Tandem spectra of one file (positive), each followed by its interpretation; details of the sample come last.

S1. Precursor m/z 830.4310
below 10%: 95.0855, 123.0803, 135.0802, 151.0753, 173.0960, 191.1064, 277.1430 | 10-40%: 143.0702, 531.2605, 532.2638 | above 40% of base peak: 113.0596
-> Small ions: 143.0702 C7H11O3+, 123.0803 C8H11O+, 113.0596 C6H9O2+, 95.0855 C7H11+. No confident formula. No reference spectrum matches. Retention time: 5.8 min.

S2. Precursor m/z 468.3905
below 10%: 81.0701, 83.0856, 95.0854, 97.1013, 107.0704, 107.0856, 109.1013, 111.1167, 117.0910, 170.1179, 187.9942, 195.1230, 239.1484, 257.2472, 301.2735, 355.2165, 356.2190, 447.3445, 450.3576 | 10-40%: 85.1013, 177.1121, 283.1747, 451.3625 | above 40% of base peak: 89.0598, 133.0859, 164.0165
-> [M+NH4]+ of C24H50O7; a weak lead is Hexaethylene glycol monododecyl ether, CCCCCCCCCCCCOCCOCCOCCOCCOCCOCCO or something close to it. Likely class: Organooxygen compounds. Retention time: 5.8 min.
Structure candidates for C24H50O7 [M+NH4]+, most likely first: 54% Hexaethylene glycol monododecyl ether, CCCCCCCCCCCCOCCOCCOCCOCCOCCOCCO | 46% not listed
Peak formulas, by exact mass: m/z 81.0701 C6H9+ | m/z 83.0856 C6H11+ | m/z 85.1013 C6H13+ | m/z 95.0854 C7H11+ | m/z 97.1013 C7H13+ | m/z 170.1179 C9H16NO2+ | m/z 257.2472 C16H33O2+ | m/z 283.1747 C12H27O7+ | m/z 451.3625 C24H51O7+ (loss of NH3)

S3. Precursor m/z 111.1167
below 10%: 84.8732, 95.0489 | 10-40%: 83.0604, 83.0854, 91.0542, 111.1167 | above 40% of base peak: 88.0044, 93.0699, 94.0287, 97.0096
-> Ion formula probably C8H15+. Possibly formed in the source. Retention time: 5.8 min.

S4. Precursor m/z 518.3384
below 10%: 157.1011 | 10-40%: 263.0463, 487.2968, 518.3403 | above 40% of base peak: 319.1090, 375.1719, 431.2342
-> Neutral losses: CH5N to 487.2968. Ranked ion formulas (unconfirmed): C30H49NO4P+, score 0.41. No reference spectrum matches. Retention time: 5.9 min.

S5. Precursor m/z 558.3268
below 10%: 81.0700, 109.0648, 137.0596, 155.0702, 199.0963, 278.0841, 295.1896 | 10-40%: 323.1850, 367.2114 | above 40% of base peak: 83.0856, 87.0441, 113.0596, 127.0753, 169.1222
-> Ion formula probably C28H48NO10+. Retention time: 5.9 min.
Peak formulas, by exact mass: m/z 81.0700 C6H9+ | m/z 83.0856 C6H11+ | m/z 87.0441 C4H7O2+ | m/z 109.0648 C7H9O+ | m/z 113.0596 C6H9O2+ | m/z 127.0753 C7H11O2+ | m/z 155.0702 C8H11O3+ | m/z 169.1222 C10H17O2+ | m/z 323.1850 C18H27O5+ | m/z 367.2114 C20H31O6+

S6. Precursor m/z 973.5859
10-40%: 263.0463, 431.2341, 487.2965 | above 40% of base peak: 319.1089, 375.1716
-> Ion formula probably C58H87O8P2+. Retention time: 5.9 min.
Structure candidates for C29H43O4P [2M+H]+, most likely first: 30% CC(C)(C)c1cc2c(c(C(C)(C)C)c1)OP(=O)(O)Oc1c(cc(C(C)(C)C)cc1C(C)(C)C)C2 | 70% not listed
Peak formulas, by exact mass: m/z 263.0463 C13H12O4P+ | m/z 319.1089 C17H20O4P+ | m/z 375.1716 C21H28O4P+

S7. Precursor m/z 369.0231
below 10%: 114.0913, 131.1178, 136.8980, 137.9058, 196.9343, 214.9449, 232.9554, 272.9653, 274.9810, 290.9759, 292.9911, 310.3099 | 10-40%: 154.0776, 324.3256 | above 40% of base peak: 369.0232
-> Reads as inorganic or metal-containing ion. This scan alone may not settle the call. Retention time: 5.9 min.

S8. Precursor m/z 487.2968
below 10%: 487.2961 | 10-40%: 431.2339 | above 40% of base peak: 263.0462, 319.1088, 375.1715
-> Tentatively CC(C)(C)c1cc2c(c(C(C)(C)C)c1)OP(=O)(O)Oc1c(cc(C(C)(C)C)cc1C(C)(C)C)C2 (C29H43O4P, [M+H]+). Retention time: 5.9 min.
Structure candidates for C29H43O4P [M+H]+, most likely first: 54% CC(C)(C)c1cc2c(c(C(C)(C)C)c1)OP(=O)(O)Oc1c(cc(C(C)(C)C)cc1C(C)(C)C)C2 | 4% CC(C)(C)c1ccc2c(C(C)(C)C)c1Cc1c(C(C)(C)C)ccc(c1C(C)(C)C)OP(=O)(O)O2 | 4% COP1(=O)Oc2c(cc(C(C)(C)C)cc2C(C)(C)C)-c2cc(C(C)(C)C)cc(C(C)(C)C)c2O1 | 4% CC(C)(C)c1cc2c(c(C(C)(C)C)c1)Cc1c(cc(C(C)(C)C)cc1C(C)(C)C)OP(=O)(O)O2 | 34% not listed
Peak formulas, by exact mass: m/z 263.0462 C13H12O4P+ | m/z 319.1088 C17H20O4P+ | m/z 375.1715 C21H28O4P+ | m/z 431.2339 C25H36O4P+ (loss of C4H8) | m/z 487.2961 precursor

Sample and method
Organism or sample type: Homo sapiens
Acquired on: Q Exactive
Method: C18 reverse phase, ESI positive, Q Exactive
Clinical group: no disease reported
Extract: methanol-water (1:1)
Material: tooth powder
Dataset: phase2 1000 teeth
